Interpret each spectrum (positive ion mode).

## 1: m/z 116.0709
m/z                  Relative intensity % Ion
55.019               2
55.055               6                    C4H7+ (CH3NO2 lost)
58.066               28                   C3H8N+ (C2H2O2 lost)
59.074               30
69.070               12
70.066               100                  C4H8N+ (CH2O2 lost)
71.050               2
71.069               3
72.081               45                   C4H10N+ (CO2 lost)
74.938               5
79.055               5
80.946               2
87.044               2
96.081               3
97.065               4
114.066              18
114.092              35
116.071              24                   C5H10NO2+ precursor
Interpretation: C5H10NO2+; most likely C5H9NO2 as [M+H]+. No structure assigned. Eluted at 1.1 min.
Candidates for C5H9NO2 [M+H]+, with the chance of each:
  Proline, O=C(O)C1CCCN1 (25%)
  Allylglycine, C=CCC(N)C(=O)O (7%)
  not listed (68%)

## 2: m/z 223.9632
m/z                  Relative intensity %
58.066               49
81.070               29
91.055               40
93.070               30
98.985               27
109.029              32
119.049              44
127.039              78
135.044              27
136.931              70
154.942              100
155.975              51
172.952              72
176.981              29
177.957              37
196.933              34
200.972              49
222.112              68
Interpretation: No formula scored well. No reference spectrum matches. Eluted at 1.3 min.

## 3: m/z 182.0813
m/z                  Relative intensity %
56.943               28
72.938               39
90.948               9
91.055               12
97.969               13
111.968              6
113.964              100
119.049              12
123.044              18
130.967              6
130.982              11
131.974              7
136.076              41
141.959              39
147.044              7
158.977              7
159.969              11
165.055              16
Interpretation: The ion is C9H12NO3+. Some main peaks are unassigned, so the spectrum may be mixed. Eluted at 1.2 min.

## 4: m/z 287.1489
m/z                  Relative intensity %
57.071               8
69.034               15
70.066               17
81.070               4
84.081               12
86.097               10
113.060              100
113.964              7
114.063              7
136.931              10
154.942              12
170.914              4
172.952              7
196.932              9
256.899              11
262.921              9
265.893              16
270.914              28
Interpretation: Fragments with one fitting formula: 86.097 C5H12N+, 84.081 C5H10N+, 70.066 C4H8N+, 69.034 C4H5O+, 57.071 C4H9+. No formula scored well. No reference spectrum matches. Eluted at 1.2 min.

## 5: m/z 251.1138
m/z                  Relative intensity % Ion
69.070               10                   C5H9+
79.055               3
81.070               4
84.960               3
95.086               4                    C7H11+
97.065               9                    C6H9O+
118.086              7                    C5H12NO2+
120.081              4
136.062              4
136.931              12
137.046              100                  C5H5N4O+
138.050              4
154.941              14
172.952              10
196.933              4
228.913              4
234.908              3
251.113              44                   C11H15N4O3+ precursor
Interpretation: C11H15N4O3+; most likely C11H14N4O3 as [M+H]+. No structure assigned. This scan alone may not settle the call. Eluted at 1.2 min.
Candidates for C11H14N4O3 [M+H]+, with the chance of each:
  O=C(O)CCCCCn1cnc2c(=O)[nH]cnc21 (in silico) (15%)
  Aristeromycin M, CC1CC(n2cnc3c(=O)[nH]cnc32)C(O)C1O (5%)
  not listed (80%)

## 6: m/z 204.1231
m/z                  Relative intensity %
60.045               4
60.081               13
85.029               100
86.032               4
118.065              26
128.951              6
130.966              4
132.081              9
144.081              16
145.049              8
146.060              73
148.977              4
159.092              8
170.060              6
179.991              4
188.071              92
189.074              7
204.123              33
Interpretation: The ion is C9H18NO4+. Some main peaks are unassigned, so the spectrum may be mixed. Eluted at 1.2 min.

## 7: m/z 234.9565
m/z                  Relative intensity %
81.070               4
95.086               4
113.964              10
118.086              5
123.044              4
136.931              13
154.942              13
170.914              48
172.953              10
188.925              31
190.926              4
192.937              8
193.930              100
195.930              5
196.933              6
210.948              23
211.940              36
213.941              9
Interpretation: Likely inorganic or metal-containing ion. Eluted at 1.2 min.

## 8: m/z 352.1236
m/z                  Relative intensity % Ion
70.066               26                   C4H8N+
81.034               25                   C5H5O+
84.045               43                   C4H6NO+
85.029               26                   C4H5O2+
97.029               28                   C5H5O2+
98.985               53
111.044              38                   C6H7O2+
121.029              49                   C7H5O2+
136.931              96
139.039              92                   C7H7O3+
154.941              90
167.034              28                   C8H7O4+
172.952              43
179.034              26                   C9H7O4+
252.918              98
270.929              29
274.091              100
318.855              29
Interpretation: C13H22NO10+; most likely C13H21NO10 as [M+H]+. No structure assigned. Eluted at 1.1 min.
Candidates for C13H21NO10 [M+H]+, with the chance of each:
  N-Acetyl-9-O-acetylneuraminic acid, CC(=O)NC1C(O)CC(O)(C(=O)O)OC1C(O)C(O)COC(C)=O (23%)
  7-O-Acetyl-N-acetylneuraminic acid, CC(=O)NC1C(O)CC(O)(C(=O)O)OC1C(OC(C)=O)C(O)CO (6%)
  CC(=O)NC1C(OC(C)=O)CC(O)(C(=O)O)OC1C(O)C(O)CO (5%)
  not listed (66%)

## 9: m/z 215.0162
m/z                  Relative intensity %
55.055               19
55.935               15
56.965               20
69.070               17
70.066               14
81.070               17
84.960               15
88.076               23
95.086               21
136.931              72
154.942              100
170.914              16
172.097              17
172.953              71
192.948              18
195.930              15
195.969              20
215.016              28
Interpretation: No formula scored well. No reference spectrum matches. Eluted at 1.2 min.

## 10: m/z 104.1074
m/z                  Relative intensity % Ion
56.050               1                    C3H6N+ (C2H8O lost)
56.966               6
57.071               1                    C4H9+ (CH5NO lost)
58.066               13                   C3H8N+ (C2H6O lost)
60.045               12                   C2H6NO+ (C3H8 lost)
60.081               24                   C3H10N+ (C2H4O lost)
61.040               2
70.013               2
78.998               2
79.018               2
84.960               3
85.029               4
86.061               2
87.044               4
97.008               1
102.092              4
102.128              2
104.107              100                  C5H14NO+ precursor
Interpretation: Tentative composition C5H14NO+. Eluted at 1.1 min.

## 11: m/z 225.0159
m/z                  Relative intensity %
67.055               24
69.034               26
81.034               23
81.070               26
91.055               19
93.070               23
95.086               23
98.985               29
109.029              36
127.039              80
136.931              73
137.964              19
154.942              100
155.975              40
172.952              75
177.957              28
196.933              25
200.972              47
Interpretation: Tentative composition C6H10O7P+. This spectrum alone may not be enough to confirm it. Some main peaks are unassigned, so the spectrum may be mixed. Eluted at 1.2 min.

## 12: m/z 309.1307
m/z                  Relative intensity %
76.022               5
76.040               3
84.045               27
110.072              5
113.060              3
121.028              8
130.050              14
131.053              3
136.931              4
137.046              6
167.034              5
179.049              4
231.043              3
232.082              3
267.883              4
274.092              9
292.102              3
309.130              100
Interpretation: Fragments with one fitting formula: 130.050 C5H8NO3+, 84.045 C4H6NO+, 76.040 C2H6NO2+. No formula scored well. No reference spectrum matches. Eluted at 1.2 min.

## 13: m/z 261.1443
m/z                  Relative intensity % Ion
69.034               13                   C4H5O+
81.034               17                   C5H5O+
84.045               55                   C4H6NO+
85.029               61                   C4H5O2+
86.097               85                   C5H12N+
88.040               23                   C3H6NO2+
95.086               8                    C7H11+
98.985               100
109.029              39                   C6H5O2+
127.039              23                   C6H7O3+
130.050              15                   C5H8NO3+
132.102              65                   C6H14NO2+
164.930              9
181.979              9
198.113              12                   C10H16NO3+ (CH5NO2 lost)
236.941              35
238.936              47
243.027              11
Interpretation: C11H21N2O5+; most likely C11H20N2O5 as [M+H]+. No structure assigned. Likely class: Carboxylic acids and derivatives. Eluted at 1.3 min.
Candidates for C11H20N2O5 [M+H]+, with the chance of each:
  gamma-Glu-Ile, CCC(C)C(NC(=O)CCC(N)C(=O)O)C(=O)O (34%)
  gamma-Glutamylleucine, CC(C)CC(NC(=O)CCC(N)C(=O)O)C(=O)O (18%)
  Gaburedin B, CC(C)CC(NC(=O)NCCCC(=O)O)C(=O)O (4%)
  not listed (44%)

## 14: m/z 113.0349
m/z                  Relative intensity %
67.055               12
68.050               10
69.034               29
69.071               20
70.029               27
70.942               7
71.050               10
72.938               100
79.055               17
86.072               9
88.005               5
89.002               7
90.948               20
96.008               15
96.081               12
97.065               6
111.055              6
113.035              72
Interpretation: The ion is C4H5N2O2+. Eluted at 1.2 min.

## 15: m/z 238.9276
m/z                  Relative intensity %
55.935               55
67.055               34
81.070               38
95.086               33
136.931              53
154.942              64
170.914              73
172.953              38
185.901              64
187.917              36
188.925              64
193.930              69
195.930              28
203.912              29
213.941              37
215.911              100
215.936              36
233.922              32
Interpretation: Likely inorganic or metal-containing ion. Eluted at 1.2 min.

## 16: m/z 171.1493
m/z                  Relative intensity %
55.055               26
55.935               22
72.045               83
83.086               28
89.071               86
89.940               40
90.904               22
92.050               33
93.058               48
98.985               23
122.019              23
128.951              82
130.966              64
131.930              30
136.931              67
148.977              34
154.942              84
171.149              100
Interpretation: Tentative composition C9H19N2O+. This scan alone may not settle the call. Eluted at 1.1 min.

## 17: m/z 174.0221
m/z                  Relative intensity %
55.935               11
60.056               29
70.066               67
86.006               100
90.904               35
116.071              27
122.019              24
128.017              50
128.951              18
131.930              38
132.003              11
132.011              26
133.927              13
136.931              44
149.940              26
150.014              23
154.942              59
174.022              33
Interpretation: Tentative composition C6H8NO3S+. This spectrum alone may not be enough to confirm it. Eluted at 1.2 min.

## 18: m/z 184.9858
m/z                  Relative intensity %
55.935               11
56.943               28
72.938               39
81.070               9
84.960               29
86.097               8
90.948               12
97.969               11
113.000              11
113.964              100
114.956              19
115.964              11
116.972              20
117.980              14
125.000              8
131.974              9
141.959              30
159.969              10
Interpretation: Likely inorganic or metal-containing ion. Eluted at 1.2 min.

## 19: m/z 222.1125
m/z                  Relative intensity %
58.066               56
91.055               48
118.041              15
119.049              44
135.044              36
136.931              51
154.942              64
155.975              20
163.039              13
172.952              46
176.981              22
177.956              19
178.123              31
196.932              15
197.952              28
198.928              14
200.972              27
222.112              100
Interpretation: The ion is C12H16NO3+. This scan alone may not settle the call. Eluted at 1.2 min.

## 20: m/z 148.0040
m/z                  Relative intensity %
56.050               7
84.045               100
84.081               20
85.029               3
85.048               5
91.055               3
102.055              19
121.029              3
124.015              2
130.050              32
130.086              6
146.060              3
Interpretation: Tentative composition C2H7NNaO3S+. This spectrum alone may not be enough to confirm it. Some main peaks are unassigned, so the spectrum may be mixed. Eluted at 1.1 min.

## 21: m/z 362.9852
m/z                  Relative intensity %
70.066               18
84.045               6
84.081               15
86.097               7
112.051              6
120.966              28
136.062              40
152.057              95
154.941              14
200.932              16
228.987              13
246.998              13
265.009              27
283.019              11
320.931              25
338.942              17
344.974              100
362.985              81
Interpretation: Neutral losses: H3PO4 to 265.009, C6H10O5 to 200.932. Fragments with one fitting formula: 86.097 C5H12N+, 84.081 C5H10N+, 84.045 C4H6NO+, 70.066 C4H8N+. No formula scored well. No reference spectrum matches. Eluted at 1.1 min.

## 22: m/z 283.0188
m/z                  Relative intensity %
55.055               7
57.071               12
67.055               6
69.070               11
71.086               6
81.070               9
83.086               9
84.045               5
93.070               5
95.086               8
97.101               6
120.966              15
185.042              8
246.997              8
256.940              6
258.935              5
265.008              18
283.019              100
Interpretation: C6H13NaO9P+; most likely C6H13O9P as [M+Na]+. No structure assigned. Eluted at 1.1 min.

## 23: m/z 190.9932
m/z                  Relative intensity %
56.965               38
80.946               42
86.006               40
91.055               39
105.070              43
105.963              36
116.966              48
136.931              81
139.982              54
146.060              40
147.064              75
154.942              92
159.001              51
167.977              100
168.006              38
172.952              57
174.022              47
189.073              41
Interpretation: Likely inorganic or metal-containing ion. This scan alone may not settle the call. Eluted at 1.1 min.

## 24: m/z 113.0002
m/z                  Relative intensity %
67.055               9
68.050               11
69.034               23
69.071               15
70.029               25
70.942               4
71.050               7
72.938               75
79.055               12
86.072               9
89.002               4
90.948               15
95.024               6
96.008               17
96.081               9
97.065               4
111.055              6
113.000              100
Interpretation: No formula scored well. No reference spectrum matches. Eluted at 1.1 min.

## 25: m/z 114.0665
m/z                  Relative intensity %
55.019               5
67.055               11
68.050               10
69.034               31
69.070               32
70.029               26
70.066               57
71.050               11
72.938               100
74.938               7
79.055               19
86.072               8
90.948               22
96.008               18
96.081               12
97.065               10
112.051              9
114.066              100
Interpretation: Tentative composition C4H8N3O+. This scan alone may not settle the call. Eluted at 1.2 min.

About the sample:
Organism: Mus musculus
Acquired on: Q Exactive
Latitude and longitude as deposited: 35.19 N, 97.44 W
Material: heart slices
Method: C8 column, positive mode, Q Exactive
Extract: methanol-water (1:1)
Data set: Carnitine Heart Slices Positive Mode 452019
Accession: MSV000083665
